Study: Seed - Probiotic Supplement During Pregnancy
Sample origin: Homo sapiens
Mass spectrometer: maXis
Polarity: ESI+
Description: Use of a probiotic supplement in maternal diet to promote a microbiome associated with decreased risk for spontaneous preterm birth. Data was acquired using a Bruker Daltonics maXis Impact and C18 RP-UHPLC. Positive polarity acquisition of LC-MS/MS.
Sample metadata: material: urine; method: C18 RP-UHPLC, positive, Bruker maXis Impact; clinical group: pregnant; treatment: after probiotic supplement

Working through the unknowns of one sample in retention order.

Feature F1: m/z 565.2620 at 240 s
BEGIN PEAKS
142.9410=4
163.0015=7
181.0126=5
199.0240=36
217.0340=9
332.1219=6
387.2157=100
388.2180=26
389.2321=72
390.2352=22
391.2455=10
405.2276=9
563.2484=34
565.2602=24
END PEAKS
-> Likely formula C27H42O11 ([M+Na]+, ion C27H42NaO11+). (p = 0.73).
Annotated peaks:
565.2602 C27H42NaO11+ precursor
391.2455 C21H36NaO5+
389.2321 C21H34NaO5+
181.0126 C6H6NaO5+
163.0015 C6H4NaO4+
Structure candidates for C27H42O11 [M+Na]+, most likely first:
Cortolone-3-glucuronide, CC12CC(OC3OC(C(=O)O)C(O)C(O)C3O)CCC1CCC1C2C(=O)CC2(C)C1CCC2(O)C(O)CO: 0.46
CC12CCC(O)CC1CCC1C2C(O)CC2(C)C1CCC2(O)C(=O)COC1OC(C(=O)O)C(O)C(O)C1O: 0.06
CC12CCC(OC3OC(C(=O)O)C(O)C(O)C3O)CC1CCC1C2C(O)CC2(C)C1CCC2(O)C(=O)CO: 0.04
none of these: 0.44

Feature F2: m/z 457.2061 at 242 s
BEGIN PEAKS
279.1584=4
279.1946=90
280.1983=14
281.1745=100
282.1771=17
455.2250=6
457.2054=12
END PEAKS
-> Likely formula C20H34O10 ([M+Na]+, ion C20H34NaO10+). This ion alone may not settle the call. (p = 0.85).
Annotated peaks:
457.2054 C20H34NaO10+ precursor
281.1745 C14H26NaO4+
279.1946 C15H28NaO3+
279.1584 C14H24NaO4+

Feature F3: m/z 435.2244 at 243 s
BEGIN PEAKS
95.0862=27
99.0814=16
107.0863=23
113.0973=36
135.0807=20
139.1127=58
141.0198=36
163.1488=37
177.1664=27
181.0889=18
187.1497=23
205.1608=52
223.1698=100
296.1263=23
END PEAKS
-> Likely formula C20H34O10 ([M+H]+, ion C20H35O10+). (p = 0.89).
Annotated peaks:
223.1698 C14H23O2+
205.1608 C14H21O+
187.1497 C14H19+
181.0889 C10H13O3+
177.1664 C13H21+
163.1488 C12H19+
141.0198 C6H5O4+
139.1127 C9H15O+
135.0807 C9H11O+
113.0973 C7H13O+
107.0863 C8H11+
99.0814 C6H11O+
95.0862 C7H11+

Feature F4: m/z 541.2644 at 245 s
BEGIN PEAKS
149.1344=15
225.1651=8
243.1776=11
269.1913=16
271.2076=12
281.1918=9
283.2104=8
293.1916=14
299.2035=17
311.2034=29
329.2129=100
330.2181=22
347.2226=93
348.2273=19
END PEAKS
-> [M+H]+ of C27H40O11; a weak lead is CC12CCC(OC3OC(C(=O)O)C(O)C(O)C3O)CC1CCC1C2C(=O)CC2(C)C1CCC2(O)C(=O)CO or something close to it. Likely class: Steroids and steroid derivatives. (p = 0.51).
Annotated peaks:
347.2226 C21H31O4+
329.2129 C21H29O3+
311.2034 C21H27O2+
299.2035 C20H27O2+
293.1916 C21H25O+
283.2104 C20H27O+
281.1918 C20H25O+
271.2076 C19H27O+
269.1913 C19H25O+
243.1776 C17H23O+
225.1651 C17H21+
149.1344 C11H17+
Structure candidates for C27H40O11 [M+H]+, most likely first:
CC12CCC(OC3OC(C(=O)O)C(O)C(O)C3O)CC1CCC1C2C(=O)CC2(C)C1CCC2(O)C(=O)CO: 0.33
CC12CCC(O)CC1CCC1C2C(=O)CC2(C)C1CCC2(O)C(=O)COC1OC(C(=O)O)C(O)C(O)C1O: 0.23
none of these: 0.44

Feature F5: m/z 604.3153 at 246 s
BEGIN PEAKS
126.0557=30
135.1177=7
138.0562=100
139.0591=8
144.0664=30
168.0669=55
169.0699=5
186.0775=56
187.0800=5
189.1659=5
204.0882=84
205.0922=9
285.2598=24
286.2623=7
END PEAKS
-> Ranked ion formulas (unconfirmed): C29H50NO10S+ 0.14. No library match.

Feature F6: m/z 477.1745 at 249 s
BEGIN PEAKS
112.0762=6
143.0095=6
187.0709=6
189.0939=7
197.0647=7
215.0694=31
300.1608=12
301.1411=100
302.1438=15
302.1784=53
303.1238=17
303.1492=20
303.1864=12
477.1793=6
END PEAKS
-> Likely formula C22H30O10 ([M+Na]+, ion C22H30NaO10+). A better scan would help confirm this. (p = 0.77).
Annotated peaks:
477.1793 C22H30NaO10+ precursor
303.1492 C14H23O7+
301.1411 C16H22NaO4+
215.0694 C11H12NaO3+
189.0939 C12H13O2+

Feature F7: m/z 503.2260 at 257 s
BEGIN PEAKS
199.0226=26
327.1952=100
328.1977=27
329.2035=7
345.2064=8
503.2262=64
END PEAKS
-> Likely formula C25H36O9 ([M+Na]+, ion C25H36NaO9+). (p = 0.90).
Annotated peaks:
503.2262 C25H36NaO9+ precursor
327.1952 C19H28NaO3+
199.0226 C6H8NaO6+
Structure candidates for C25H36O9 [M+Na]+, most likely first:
11-Oxo-androsterone glucuronide, CC12CC(=O)C3C(CCC4CC(OC5OC(C(=O)O)C(O)C(O)C5O)CCC43C)C1CCC2=O: 0.22
none of these: 0.78

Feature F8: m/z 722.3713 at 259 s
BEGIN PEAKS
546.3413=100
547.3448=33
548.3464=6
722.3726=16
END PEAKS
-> Likely formula C35H57NO13 ([M+Na]+, ion C35H57NNaO13+). This ion alone may not settle the call. (p = 0.82).
Annotated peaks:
722.3726 C35H57NNaO13+ precursor
546.3413 C29H49NNaO7+

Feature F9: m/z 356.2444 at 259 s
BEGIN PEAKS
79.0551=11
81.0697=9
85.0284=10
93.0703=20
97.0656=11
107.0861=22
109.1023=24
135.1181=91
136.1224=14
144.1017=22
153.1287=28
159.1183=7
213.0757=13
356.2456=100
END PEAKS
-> Likely formula C19H33NO5 ([M+H]+, ion C19H34NO5+). (p = 0.71).
Annotated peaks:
356.2456 C19H34NO5+ precursor
213.0757 C10H13O5+
159.1183 C12H15+
153.1287 C10H17O+
144.1017 C7H14NO2+
135.1181 C10H15+
109.1023 C8H13+
107.0861 C8H11+
97.0656 C6H9O+
93.0703 C7H9+
85.0284 C4H5O2+
81.0697 C6H9+
79.0551 C6H7+

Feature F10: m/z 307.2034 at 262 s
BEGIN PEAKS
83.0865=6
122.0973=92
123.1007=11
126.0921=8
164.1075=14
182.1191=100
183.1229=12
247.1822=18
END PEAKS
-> Tentative composition C17H27N2O3+. (p = 0.51).
Annotated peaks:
247.1822 C15H23N2O+ (C2H4O2 lost)
182.1191 C10H16NO2+
164.1075 C10H14NO+
126.0921 C7H12NO+
122.0973 C8H12N+
83.0865 C6H11+

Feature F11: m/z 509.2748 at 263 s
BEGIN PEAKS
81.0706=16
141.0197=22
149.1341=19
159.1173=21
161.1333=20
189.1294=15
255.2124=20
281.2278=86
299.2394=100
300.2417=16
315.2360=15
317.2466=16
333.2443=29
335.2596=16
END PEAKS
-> Tentative composition C27H41O9+. A better scan would help confirm this. (p = 0.66).
Annotated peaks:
335.2596 C21H35O3+
333.2443 C21H33O3+
315.2360 C21H31O2+
299.2394 C21H31O+
281.2278 C21H29+
255.2124 C19H27+
189.1294 C13H17O+
161.1333 C12H17+
159.1173 C12H15+
149.1341 C11H17+
141.0197 C6H5O4+
81.0706 C6H9+

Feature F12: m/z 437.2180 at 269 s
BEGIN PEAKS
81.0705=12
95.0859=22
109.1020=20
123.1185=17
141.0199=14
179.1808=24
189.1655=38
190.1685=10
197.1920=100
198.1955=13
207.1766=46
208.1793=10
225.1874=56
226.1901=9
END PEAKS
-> Likely formula C21H34O8 ([M+Na]+, ion C21H34NaO8+). A better scan would help confirm this. (p = 0.87).
Annotated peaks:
225.1874 C14H25O2+
207.1766 C14H23O+
197.1920 C13H25O+
189.1655 C14H21+
179.1808 C13H23+
141.0199 C6H5O4+
123.1185 C9H15+
109.1020 C8H13+
95.0859 C7H11+
81.0705 C6H9+

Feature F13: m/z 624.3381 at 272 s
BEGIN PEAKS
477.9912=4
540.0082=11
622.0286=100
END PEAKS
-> Tentative composition C32H50NO11+. This ion alone may not settle the call. Much of the strong signal is not assigned to this ion.

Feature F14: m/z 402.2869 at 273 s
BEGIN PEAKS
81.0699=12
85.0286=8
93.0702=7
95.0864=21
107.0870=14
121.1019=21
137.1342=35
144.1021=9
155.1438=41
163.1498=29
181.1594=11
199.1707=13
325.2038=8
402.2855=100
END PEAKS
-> Likely formula C21H39NO6 ([M+H]+, ion C21H40NO6+). (p = 0.89).
Annotated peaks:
402.2855 C21H40NO6+ precursor
325.2038 C18H29O5+ (C3H11NO lost)
199.1707 C12H23O2+
181.1594 C12H21O+
163.1498 C12H19+
155.1438 C10H19O+
144.1021 C7H14NO2+
137.1342 C10H17+
121.1019 C9H13+
107.0870 C8H11+
95.0864 C7H11+
93.0702 C7H9+
85.0286 C4H5O2+
81.0699 C6H9+

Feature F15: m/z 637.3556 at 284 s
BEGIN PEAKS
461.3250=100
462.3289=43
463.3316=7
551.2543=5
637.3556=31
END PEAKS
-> Tentative composition C32H54NaO11+. This ion alone may not settle the call. (p = 0.70).
Annotated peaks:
637.3556 C32H54NaO11+ precursor
551.2543 C26H40NaO11+ (C6H14 lost)
461.3250 C26H46NaO5+
